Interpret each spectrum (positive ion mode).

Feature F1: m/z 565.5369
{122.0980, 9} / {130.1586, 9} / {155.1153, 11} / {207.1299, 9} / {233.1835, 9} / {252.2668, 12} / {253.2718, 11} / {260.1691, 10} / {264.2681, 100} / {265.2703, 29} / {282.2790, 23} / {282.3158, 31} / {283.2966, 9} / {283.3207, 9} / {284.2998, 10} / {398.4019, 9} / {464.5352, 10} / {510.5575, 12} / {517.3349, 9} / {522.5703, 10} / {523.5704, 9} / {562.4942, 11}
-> Tentatively the lipid Cer 36:2;O2 (C36H69NO3, [M+H]+). The selected precursor is its M+1 isotope peak. It comes off at 13.0 min.

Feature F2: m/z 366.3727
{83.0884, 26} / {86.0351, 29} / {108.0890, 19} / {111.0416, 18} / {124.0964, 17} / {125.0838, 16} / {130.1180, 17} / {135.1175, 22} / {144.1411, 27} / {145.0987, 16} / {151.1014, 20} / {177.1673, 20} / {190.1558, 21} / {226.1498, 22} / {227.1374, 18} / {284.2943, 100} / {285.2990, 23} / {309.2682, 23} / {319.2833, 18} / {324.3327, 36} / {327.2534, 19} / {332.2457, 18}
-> Best ion formula, uncertain: C24H48NO+. Some main peaks are unassigned, so the spectrum may be mixed. It comes off at 10.5 min.

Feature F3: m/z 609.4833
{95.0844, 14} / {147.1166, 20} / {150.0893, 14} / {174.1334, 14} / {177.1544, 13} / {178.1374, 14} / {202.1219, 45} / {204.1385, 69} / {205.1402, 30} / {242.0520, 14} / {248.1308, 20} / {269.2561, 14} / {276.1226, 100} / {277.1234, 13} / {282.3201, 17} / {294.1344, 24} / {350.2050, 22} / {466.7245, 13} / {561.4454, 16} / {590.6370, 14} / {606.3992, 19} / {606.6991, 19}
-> Small ions: 174.1334 C6H16N5O+, 147.1166 C11H15+. Formula: undetermined. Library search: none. It comes off at 10.7 min.

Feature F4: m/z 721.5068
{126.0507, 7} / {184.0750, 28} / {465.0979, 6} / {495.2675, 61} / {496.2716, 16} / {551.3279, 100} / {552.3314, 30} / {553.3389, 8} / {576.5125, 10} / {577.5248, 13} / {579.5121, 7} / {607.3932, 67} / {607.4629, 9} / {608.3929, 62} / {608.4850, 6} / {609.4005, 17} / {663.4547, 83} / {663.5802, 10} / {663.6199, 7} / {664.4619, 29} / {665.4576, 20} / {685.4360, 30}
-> Best ion formula, uncertain: C44H70N2O4P+. This ion alone may not settle the call. It comes off at 10.5 min.
Peaks: 664.4619 C42H65O4P+•; 663.4547 C42H64O4P+ loss of C2H6N2; 608.4850 C43H62NO+; 577.5248 C40H67NO+•; 576.5125 C40H66NO+; 553.3389 C34H50O4P+; 551.3279 C34H48O4P+; 495.2675 C30H40O4P+; 184.0750 C12H10NO+

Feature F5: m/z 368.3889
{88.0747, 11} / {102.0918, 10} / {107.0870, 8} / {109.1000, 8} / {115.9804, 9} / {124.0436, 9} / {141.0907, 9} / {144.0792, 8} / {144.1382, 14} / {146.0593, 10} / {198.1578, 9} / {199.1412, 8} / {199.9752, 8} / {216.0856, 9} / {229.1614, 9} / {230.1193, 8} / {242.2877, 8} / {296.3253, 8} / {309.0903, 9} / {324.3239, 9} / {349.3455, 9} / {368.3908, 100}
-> Best ion formula, uncertain: C24H50NO+. It comes off at 10.7 min.

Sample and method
Species: Pseudomonas aeruginosa
Acquired on: maXis
Treatment: no bicarbonate (control)
Strain: PACF08
Title: Bicarbonate and Pseudomonas 3D
Tags: 3D Microbial culture
